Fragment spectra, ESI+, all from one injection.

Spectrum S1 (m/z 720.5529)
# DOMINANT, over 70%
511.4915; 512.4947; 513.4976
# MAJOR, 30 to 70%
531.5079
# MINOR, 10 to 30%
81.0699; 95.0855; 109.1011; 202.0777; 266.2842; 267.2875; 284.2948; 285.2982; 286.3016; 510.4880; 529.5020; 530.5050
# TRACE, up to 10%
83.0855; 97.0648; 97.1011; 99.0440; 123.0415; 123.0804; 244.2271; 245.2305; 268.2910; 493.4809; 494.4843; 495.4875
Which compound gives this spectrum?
Best ion formula, uncertain: C39H76NO10+. The selected precursor is its M+2 isotope peak. RT 13.5 min.

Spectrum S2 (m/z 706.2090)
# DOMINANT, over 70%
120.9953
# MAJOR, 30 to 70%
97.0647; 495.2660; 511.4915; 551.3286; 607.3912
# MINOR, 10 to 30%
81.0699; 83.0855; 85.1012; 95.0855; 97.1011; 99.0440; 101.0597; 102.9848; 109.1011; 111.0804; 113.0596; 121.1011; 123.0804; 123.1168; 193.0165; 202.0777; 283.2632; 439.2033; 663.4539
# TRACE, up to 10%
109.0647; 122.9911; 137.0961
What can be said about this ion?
By mass alone: 113.0596 C6H9O2+, 111.0804 C7H11O+, 109.1011 C8H13+, 109.0647 C7H9O+, 101.0597 C5H9O2+, 99.0440 C5H7O2+, 97.1011 C7H13+, 97.0647 C6H9O+, 95.0855 C7H11+, 85.1012 C6H13+, 83.0855 C6H11+, 81.0699 C6H9+. RT 12.2 min.

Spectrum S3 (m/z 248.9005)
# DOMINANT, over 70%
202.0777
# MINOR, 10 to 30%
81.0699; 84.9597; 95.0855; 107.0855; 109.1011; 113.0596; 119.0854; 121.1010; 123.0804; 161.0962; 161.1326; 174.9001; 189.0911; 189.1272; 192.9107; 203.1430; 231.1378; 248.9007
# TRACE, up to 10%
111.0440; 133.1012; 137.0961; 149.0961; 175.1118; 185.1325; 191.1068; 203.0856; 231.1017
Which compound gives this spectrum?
Mass differences fit C2H2O3 to 174.9001. RT 15.1 min.

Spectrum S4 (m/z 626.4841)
# DOMINANT, over 70%
283.2632 [C18H35O2+]
# MAJOR, 30 to 70%
95.0855 [C7H11+]; 97.0647 [C6H9O+]; 99.0440 [C5H7O2+]; 109.1011 [C8H13+]; 123.0804
# MINOR, 10 to 30%
67.0542 [C5H7+]; 69.0699 [C5H9+]; 81.0699 [C6H9+]; 83.0855 [C6H11+]; 89.0597 [C4H9O2+]; 93.0698 [C7H9+]; 97.1011 [C7H13+]; 99.0804 [C6H11O+]; 101.0596 [C5H9O2+]; 107.0854 [C8H11+]; 109.0647 [C7H9O+]; 111.0804 [C7H11O+]; 111.1167 [C8H15+]; 113.0596 [C6H9O2+]; 115.0753 [C6H11O2+]; 121.1011; 123.1167; 125.0960; 135.1167 [C10H15+]; 137.0961; 151.1481 [C11H19+]; 202.0777
Annotation?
Best ion formula, uncertain: C32H68NO10+. This spectrum alone may not be enough to confirm it. RT 11.5 min.

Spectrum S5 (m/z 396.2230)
# DOMINANT, over 70%
97.0647 [C6H9O+]; 99.0440 [C5H7O2+]
# MAJOR, 30 to 70%
55.0542 [C4H7+]; 57.0335 [C3H5O+]; 59.0492 [C3H7O+]; 69.0699 [C5H9+]; 71.0491 [C4H7O+]; 95.0855 [C7H11+]; 101.0597 [C5H9O2+]; 109.1011 [C8H13+]; 111.0804 [C7H11O+]; 113.0596 [C6H9O2+]; 123.0804; 202.0777
# MINOR, 10 to 30%
67.0542 [C5H7+]; 69.0335 [C4H5O+]; 73.0648 [C4H9O+]; 81.0698 [C6H9+]; 83.0855 [C6H11+]; 85.0284 [C4H5O2+]; 85.0648 [C5H9O+]; 99.0804 [C6H11O+]; 107.0855 [C8H11+]; 109.0648 [C7H9O+]; 115.0752 [C6H11O2+]; 121.1011; 131.0703 [C6H11O3+]; 209.0784
Annotation?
Likely formula C17H30O9 ([M+NH4]+, ion C17H34NO9+). RT 13.7 min.

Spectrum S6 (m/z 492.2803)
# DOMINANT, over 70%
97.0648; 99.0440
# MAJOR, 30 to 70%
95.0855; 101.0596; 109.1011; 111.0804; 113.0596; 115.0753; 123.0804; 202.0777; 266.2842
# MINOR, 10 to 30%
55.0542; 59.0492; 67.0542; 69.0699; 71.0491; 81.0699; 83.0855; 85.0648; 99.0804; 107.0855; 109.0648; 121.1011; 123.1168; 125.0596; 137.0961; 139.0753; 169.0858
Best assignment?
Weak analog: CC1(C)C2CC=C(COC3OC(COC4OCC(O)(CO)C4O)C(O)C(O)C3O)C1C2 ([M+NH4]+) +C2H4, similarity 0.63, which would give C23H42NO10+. Ranked ion formulas (unconfirmed): C23H42NO10+ 0.87. The first would be C23H38O10 as [M+NH4]+. Under C23H42NO10+: assigned ions: 266.2842 C18H36N+, 169.0858 C9H13O3+, 139.0753 C8H11O2+, 125.0596 C7H9O2+, 115.0753 C6H11O2+, 113.0596 C6H9O2+, 111.0804 C7H11O+, 109.1011 C8H13+, 109.0648 C7H9O+, 107.0855 C8H11+, 101.0596 C5H9O2+, 99.0804 C6H11O+, 99.0440 C5H7O2+, 97.0648 C6H9O+, 95.0855 C7H11+, 85.0648 C5H9O+, 83.0855 C6H11+, 81.0699 C6H9+, 71.0491 C4H7O+, 69.0699 C5H9+, 67.0542 C5H7+, 59.0492 C3H7O+, 55.0542 C4H7+. RT 13.3 min.

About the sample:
Source given for the study: environmental samples
Study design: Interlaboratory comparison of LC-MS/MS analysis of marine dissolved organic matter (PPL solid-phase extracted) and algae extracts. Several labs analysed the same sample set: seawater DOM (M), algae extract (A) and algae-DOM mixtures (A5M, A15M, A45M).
Run details: extract: PPL solid-phase extraction; method: laboratory 19; material: algae extract
Title: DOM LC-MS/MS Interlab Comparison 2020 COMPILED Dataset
